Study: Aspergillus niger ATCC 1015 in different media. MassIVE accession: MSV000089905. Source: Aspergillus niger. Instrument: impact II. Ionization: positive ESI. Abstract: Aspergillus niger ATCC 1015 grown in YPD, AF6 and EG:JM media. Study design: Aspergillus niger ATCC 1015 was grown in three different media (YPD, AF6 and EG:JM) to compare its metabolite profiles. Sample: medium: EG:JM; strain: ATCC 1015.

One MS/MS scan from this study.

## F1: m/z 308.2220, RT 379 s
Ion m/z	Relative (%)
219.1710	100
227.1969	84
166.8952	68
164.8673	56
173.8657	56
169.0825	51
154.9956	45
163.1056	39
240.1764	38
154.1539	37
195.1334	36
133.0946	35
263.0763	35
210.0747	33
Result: Tentative composition C18H30NO3+. Some main peaks are unassigned, so the spectrum may be mixed.
